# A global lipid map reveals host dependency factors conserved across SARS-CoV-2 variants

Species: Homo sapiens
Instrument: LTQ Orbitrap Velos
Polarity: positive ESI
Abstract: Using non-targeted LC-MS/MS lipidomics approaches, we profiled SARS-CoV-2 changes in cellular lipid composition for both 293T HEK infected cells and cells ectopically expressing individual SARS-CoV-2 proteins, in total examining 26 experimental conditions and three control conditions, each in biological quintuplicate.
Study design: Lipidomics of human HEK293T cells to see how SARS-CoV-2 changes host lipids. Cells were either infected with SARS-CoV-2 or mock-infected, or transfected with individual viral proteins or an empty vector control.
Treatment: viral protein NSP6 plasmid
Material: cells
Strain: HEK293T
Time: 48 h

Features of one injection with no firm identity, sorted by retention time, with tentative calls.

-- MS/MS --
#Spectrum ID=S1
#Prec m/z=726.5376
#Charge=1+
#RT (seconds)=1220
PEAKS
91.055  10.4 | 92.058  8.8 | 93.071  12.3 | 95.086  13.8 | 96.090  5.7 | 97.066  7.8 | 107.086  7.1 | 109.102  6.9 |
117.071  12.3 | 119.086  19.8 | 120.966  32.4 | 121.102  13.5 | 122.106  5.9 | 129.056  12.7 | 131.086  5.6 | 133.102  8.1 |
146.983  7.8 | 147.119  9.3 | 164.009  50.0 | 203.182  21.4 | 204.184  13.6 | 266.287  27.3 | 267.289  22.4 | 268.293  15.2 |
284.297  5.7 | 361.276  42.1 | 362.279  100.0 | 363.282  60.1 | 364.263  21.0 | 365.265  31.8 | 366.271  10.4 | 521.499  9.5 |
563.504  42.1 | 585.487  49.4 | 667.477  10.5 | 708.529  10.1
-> Tentative composition C41H75NO7P+. What was isolated is the M+2 isotope of that ion.

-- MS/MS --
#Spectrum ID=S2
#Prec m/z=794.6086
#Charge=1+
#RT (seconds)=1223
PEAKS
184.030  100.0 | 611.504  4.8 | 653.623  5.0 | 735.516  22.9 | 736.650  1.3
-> Probably PC 38:3, C46H86NO8P, as [M+H-H2O]+. A better scan would help confirm this.
Peak assignments: 611.504 C33H72O7P+ | 184.030 C8H9O3P+•

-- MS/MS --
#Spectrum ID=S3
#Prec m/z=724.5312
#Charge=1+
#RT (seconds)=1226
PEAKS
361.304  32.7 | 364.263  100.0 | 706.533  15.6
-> Tentative composition C41H75NO7P+.
Peak assignments: 364.263 C18H39NO4P+

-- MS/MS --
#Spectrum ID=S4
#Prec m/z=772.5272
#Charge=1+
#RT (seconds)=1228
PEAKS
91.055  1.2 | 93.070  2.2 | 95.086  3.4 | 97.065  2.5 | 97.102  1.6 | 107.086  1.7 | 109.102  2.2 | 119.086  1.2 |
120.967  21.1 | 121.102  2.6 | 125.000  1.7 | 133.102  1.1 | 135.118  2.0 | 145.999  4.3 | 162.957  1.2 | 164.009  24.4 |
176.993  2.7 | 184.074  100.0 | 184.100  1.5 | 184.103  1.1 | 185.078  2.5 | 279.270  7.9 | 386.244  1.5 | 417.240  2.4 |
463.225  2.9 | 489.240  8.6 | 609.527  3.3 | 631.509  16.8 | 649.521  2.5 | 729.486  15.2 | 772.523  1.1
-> Tentative composition C43H76NNaO7P+. Likely class: Glycerophospholipids.
Peak assignments: 772.523 precursor | 729.486 C41H71NaO7P+ loss of C2H5N | 631.509 C41H68NaO3+ | 489.240 C25H39NaO6P+ | 279.270 C19H35O+ | 164.009 C2H8NNaO4P+ | 145.999 C2H6NNaO3P+

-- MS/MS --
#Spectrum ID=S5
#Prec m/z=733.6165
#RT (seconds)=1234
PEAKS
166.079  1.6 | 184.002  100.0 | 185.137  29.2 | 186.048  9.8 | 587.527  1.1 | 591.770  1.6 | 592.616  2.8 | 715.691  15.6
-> Tentative composition C41H84N2O6P+. What was isolated is the M+2 isotope of that ion.

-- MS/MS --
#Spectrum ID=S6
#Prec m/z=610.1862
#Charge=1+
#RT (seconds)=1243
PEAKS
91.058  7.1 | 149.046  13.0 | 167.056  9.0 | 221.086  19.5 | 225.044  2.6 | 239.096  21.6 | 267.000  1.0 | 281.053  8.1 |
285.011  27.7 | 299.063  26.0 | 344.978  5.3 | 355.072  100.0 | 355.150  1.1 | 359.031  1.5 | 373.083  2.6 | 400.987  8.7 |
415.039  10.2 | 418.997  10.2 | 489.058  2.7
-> Likely siloxane background ion.

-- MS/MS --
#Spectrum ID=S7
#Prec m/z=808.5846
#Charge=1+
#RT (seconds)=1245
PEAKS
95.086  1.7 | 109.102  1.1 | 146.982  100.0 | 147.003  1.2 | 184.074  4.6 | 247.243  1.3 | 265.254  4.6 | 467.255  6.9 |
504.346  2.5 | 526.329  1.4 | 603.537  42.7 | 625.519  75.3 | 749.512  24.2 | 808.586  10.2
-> Ion formula C44H84NNaO8P+; adduct and structure open. Likely class: Glycerophospholipids.
Peak assignments: 808.586 precursor | 749.512 C41H75NaO8P+ loss of C3H9N | 467.255 C23H41NaO6P+ | 265.254 C18H33O+ | 146.982 C2H5NaO4P+

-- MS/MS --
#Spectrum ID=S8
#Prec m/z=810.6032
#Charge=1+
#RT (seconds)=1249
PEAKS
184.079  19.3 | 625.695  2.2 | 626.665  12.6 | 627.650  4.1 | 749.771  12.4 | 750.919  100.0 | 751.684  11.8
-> Ion formula C46H85NO8P+; adduct and structure open. Some main peaks are unassigned, so the spectrum may be mixed.

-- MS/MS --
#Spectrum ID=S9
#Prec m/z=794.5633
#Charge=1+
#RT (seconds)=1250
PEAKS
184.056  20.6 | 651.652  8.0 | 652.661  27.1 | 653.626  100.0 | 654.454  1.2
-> Tentative composition C45H79NO8P+. What was isolated is the M+2 isotope of that ion.

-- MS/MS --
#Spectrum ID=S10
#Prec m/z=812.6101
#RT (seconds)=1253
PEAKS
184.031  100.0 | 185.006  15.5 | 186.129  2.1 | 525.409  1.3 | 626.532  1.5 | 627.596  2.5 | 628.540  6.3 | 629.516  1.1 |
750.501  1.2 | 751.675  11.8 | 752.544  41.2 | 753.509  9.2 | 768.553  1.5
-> Tentative composition C46H85NO8P+. What was isolated is the M+2 isotope of that ion.

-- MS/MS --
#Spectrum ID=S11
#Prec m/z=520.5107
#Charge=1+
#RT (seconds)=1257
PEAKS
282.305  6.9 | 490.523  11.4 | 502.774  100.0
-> Tentative composition C34H66NO2+. Some main peaks are unassigned, so the spectrum may be mixed.

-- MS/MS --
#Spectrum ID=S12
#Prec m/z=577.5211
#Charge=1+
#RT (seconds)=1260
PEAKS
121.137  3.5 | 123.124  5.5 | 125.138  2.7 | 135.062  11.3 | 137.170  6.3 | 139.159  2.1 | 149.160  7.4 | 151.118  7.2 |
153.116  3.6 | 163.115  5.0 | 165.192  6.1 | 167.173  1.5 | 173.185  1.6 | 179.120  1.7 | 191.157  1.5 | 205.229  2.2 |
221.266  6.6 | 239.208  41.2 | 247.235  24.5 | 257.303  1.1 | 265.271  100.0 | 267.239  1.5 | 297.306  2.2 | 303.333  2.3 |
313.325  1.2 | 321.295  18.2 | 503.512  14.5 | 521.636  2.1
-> Ion formula C37H69O4+; adduct and structure open. A better scan would help confirm this. Some main peaks are unassigned, so the spectrum may be mixed.

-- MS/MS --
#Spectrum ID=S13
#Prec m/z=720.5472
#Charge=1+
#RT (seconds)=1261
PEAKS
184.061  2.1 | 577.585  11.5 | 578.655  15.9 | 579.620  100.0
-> Tentative composition C39H77NO8P+. What was isolated is the M+2 isotope of that ion.

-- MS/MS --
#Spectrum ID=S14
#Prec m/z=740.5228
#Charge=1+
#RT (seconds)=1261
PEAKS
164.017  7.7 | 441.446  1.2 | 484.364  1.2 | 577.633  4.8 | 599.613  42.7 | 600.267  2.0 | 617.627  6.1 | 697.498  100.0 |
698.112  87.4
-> Ion formula C39H76NNaO8P+; adduct and structure open. A better scan would help confirm this. Some main peaks are unassigned, so the spectrum may be mixed.

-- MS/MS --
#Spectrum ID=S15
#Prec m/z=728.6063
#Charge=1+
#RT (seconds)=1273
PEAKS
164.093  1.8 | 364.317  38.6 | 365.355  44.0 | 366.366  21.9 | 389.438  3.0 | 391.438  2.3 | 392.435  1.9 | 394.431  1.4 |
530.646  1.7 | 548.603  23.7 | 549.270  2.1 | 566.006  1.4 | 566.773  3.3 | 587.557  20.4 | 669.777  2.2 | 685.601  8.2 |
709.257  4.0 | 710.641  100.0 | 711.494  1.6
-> Ion formula C42H82NO8+; adduct and structure open. A better scan would help confirm this. Some main peaks are unassigned, so the spectrum may be mixed.
